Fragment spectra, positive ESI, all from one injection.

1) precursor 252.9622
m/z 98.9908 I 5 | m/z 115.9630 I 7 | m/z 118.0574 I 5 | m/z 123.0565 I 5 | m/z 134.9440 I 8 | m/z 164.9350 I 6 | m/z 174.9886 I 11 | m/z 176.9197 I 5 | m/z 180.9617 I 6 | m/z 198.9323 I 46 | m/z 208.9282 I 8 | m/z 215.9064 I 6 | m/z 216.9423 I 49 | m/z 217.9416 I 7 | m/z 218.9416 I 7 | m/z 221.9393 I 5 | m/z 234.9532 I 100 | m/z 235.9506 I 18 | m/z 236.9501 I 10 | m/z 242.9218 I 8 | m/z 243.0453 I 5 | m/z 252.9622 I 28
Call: Likely inorganic or metal-containing ion. RT 140 s.

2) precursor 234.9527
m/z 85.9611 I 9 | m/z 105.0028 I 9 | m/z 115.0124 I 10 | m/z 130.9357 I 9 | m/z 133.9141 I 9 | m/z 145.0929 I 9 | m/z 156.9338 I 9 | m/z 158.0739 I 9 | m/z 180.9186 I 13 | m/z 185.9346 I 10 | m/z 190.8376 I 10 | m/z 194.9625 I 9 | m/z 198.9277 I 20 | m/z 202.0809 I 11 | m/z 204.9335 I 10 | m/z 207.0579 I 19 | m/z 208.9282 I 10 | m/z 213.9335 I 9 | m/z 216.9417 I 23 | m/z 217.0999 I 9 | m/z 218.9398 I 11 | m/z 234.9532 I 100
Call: Likely inorganic or metal-containing ion. RT 37 s.

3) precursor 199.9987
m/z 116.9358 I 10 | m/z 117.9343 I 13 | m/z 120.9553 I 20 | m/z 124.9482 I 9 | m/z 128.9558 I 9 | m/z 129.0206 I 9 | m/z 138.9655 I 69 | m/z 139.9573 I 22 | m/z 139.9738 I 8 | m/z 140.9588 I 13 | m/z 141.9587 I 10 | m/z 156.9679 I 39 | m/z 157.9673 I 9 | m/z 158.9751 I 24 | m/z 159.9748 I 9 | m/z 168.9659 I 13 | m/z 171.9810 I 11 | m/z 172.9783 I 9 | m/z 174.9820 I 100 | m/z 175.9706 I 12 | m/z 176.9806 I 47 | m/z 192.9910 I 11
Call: Likely inorganic or metal-containing ion. RT 117 s.

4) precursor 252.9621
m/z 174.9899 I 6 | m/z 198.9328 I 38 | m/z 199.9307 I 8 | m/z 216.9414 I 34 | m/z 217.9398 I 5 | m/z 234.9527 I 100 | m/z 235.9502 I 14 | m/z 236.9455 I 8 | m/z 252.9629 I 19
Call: Likely inorganic or metal-containing ion. RT 74 s.

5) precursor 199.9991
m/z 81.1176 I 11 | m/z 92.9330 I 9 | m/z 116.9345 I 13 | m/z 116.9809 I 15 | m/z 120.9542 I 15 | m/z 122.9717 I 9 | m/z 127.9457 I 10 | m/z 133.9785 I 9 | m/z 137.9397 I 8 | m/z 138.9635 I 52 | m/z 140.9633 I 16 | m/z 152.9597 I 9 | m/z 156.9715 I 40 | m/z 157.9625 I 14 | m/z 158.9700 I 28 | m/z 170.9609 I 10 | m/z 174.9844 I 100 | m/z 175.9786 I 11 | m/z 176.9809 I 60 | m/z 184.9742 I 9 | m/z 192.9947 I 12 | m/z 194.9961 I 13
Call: Likely inorganic or metal-containing ion. RT 62 s.

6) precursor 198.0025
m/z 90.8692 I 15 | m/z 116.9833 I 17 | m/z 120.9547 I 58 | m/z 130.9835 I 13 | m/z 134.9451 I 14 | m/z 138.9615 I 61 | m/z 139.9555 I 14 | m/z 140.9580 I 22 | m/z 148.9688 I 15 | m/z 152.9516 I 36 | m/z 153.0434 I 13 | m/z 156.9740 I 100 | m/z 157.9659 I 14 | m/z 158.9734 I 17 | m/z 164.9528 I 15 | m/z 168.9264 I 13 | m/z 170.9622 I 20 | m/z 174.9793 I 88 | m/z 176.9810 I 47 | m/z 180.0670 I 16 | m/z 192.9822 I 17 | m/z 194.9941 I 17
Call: Likely inorganic or metal-containing ion. RT 68 s.

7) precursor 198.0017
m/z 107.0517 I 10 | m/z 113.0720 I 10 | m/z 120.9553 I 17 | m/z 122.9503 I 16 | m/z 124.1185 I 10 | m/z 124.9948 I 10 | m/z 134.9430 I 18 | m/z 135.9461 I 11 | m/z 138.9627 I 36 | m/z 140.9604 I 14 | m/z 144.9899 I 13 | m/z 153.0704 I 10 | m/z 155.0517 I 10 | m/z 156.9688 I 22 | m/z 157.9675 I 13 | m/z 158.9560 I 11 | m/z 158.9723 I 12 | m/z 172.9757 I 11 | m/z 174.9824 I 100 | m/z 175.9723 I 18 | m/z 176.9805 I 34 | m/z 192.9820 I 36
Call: Likely inorganic or metal-containing ion. RT 170 s.

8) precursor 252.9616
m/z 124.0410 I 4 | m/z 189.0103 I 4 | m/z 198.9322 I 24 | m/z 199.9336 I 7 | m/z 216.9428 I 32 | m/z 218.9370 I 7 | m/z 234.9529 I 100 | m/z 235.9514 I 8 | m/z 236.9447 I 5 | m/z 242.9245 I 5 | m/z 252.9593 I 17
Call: Likely inorganic or metal-containing ion. RT 38 s.

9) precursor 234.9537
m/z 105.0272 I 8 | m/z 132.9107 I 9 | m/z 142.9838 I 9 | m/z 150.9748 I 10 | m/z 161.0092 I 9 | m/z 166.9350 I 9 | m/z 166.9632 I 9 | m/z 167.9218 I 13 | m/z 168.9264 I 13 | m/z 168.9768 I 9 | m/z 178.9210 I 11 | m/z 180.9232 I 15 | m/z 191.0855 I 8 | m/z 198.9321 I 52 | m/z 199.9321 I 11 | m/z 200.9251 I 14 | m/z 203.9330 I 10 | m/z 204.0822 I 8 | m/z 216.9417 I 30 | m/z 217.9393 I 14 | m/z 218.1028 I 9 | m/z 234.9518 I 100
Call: Likely inorganic or metal-containing ion. RT 102 s.

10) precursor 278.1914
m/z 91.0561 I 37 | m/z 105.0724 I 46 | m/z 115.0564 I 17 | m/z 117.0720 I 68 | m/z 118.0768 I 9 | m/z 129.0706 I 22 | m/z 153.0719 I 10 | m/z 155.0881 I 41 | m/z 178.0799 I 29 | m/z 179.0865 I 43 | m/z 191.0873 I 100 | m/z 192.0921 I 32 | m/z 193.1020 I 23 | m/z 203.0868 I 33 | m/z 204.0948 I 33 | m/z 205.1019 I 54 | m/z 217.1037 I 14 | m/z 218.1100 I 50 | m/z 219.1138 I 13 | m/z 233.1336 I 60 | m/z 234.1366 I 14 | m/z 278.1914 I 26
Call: Composition C20H24N+; not identified further. A better scan would help confirm this. RT 71 s.
Peak assignments: 278.1914 = C20H24N+ (precursor); 233.1336 = C18H17+ (C2H7N lost); 218.1100 = C17H14+•; 205.1019 = C16H13+ (C4H11N lost); 204.0948 = C16H12+•; 193.1020 = C15H13+ (C5H11N lost); 191.0873 = C15H11+ (C5H13N lost); 179.0865 = C14H11+ (C6H13N lost); 129.0706 = C10H9+ (C10H15N lost)

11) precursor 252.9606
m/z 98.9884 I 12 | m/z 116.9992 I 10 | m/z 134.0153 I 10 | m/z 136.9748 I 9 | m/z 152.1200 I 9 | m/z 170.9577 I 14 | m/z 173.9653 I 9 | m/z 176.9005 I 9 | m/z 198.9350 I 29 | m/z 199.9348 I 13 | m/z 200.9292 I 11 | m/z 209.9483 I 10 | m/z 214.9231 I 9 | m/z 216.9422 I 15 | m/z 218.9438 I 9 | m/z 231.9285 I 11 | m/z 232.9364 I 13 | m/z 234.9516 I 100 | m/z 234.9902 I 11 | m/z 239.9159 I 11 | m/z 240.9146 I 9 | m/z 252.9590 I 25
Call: Likely inorganic or metal-containing ion. RT 190 s.

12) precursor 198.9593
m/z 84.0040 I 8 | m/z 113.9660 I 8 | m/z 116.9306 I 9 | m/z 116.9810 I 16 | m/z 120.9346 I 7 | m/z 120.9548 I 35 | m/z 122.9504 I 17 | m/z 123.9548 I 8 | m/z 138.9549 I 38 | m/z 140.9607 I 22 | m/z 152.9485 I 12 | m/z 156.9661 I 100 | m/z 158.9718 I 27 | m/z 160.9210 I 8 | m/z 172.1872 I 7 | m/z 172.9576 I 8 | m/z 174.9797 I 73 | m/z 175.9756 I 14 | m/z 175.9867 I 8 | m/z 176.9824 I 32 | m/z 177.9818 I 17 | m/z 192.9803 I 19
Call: Likely inorganic or metal-containing ion. RT 119 s.

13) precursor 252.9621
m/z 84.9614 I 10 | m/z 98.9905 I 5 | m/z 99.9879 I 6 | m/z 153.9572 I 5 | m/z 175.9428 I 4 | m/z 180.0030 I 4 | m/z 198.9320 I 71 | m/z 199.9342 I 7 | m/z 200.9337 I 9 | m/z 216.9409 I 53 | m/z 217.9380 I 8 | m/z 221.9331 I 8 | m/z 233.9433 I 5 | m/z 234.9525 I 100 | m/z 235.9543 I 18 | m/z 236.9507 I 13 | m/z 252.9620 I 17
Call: Likely inorganic or metal-containing ion. RT 100 s.

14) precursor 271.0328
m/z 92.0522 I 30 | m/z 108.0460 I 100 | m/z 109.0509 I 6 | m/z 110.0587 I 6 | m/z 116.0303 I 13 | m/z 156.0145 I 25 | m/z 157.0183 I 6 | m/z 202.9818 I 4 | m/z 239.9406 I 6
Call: [M+H]+ of C9H10N4O2S2; best candidate, uncertain: sulfamethizole, Cc1nnc(NS(=O)(=O)c2ccc(N)cc2)s1. Likely class: Benzene and substituted derivatives. A better scan would help confirm this. RT 159 s.
Ranked candidates for C9H10N4O2S2 [M+H]+: 54% sulfamethizole, Cc1nnc(NS(=O)(=O)c2ccc(N)cc2)s1; 46% something else
Peak assignments: 108.0460 = C6H6NO+ (C3H5N3OS2 lost)

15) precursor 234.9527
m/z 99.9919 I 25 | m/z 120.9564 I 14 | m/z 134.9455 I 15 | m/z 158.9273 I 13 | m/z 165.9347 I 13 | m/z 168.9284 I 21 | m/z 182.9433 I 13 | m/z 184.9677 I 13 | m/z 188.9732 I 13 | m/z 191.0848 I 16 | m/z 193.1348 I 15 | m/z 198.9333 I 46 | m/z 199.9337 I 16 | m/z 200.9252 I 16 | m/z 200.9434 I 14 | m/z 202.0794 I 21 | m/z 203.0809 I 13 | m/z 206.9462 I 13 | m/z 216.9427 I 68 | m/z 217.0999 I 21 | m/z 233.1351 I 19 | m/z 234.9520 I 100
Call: Likely inorganic or metal-containing ion. RT 69 s.

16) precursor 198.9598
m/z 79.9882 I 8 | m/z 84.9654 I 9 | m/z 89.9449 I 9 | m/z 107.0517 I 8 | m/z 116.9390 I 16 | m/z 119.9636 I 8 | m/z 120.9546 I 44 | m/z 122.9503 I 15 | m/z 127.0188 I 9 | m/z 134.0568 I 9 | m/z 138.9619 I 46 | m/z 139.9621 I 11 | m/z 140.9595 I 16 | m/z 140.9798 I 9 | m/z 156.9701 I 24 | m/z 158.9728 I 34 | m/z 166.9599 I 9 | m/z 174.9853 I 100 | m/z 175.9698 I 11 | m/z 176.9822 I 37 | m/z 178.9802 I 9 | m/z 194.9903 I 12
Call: Likely inorganic or metal-containing ion. RT 146 s.

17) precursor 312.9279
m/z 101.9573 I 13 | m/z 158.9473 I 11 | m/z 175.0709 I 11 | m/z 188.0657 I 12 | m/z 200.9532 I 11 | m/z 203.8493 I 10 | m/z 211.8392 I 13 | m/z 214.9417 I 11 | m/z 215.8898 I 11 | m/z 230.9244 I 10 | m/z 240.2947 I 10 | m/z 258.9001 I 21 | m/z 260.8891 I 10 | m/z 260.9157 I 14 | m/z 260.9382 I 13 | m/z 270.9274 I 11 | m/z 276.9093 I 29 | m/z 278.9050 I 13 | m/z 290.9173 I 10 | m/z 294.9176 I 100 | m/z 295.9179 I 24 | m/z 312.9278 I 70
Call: Likely inorganic or metal-containing ion. RT 73 s.

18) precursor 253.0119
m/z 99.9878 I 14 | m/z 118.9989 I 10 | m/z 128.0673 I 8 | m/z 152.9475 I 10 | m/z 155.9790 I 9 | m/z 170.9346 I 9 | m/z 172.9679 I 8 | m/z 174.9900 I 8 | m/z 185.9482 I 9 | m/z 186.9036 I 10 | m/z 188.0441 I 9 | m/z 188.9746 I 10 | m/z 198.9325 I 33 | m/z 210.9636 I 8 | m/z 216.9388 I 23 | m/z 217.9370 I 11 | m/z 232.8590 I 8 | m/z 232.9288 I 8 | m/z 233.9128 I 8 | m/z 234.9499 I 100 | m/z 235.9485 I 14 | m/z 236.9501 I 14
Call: Likely inorganic or metal-containing ion. RT 191 s.

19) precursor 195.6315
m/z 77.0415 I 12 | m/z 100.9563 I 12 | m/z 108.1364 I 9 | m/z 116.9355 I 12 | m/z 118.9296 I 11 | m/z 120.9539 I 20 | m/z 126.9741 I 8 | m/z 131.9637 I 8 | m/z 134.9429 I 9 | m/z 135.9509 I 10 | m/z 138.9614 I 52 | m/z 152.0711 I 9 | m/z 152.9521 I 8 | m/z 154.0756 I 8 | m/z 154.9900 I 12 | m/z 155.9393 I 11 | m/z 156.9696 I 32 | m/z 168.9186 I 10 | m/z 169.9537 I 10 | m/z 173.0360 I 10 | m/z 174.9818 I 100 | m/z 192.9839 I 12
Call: Likely inorganic or metal-containing ion. RT 94 s.

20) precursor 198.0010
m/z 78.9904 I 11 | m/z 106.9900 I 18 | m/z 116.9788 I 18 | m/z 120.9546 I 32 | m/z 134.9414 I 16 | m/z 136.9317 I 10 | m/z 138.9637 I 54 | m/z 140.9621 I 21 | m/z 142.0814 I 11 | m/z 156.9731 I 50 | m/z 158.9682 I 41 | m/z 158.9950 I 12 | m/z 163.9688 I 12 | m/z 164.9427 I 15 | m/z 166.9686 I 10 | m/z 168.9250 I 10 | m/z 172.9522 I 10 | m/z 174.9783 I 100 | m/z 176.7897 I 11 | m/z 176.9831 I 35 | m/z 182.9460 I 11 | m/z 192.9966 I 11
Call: Likely inorganic or metal-containing ion. RT 134 s.

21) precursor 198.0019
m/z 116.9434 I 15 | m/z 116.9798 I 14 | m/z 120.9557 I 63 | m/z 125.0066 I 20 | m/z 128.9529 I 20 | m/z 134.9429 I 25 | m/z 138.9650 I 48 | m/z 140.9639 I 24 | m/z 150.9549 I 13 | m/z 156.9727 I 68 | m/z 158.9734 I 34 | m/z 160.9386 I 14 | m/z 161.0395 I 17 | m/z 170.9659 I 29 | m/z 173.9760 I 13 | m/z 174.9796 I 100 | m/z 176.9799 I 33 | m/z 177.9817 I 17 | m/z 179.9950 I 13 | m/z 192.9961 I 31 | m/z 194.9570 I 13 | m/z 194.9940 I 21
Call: Likely inorganic or metal-containing ion. RT 46 s.

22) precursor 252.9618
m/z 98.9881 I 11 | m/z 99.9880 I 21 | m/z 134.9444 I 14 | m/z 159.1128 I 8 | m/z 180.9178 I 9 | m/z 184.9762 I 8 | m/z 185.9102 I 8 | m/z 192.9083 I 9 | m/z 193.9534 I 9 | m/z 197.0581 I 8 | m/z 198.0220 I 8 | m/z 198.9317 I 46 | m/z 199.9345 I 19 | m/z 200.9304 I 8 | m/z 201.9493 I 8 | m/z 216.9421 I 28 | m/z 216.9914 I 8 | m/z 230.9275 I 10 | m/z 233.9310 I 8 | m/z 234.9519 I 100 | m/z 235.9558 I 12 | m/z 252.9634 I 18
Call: Likely inorganic or metal-containing ion. RT 168 s.

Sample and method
Instrument: maXis
Study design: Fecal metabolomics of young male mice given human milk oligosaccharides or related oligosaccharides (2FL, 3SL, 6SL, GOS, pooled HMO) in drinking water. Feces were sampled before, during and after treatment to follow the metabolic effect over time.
Run details: method: C18 reverse phase, positive ESI LC-MS/MS; run type: blank
Tags: Metabolomics
MassIVE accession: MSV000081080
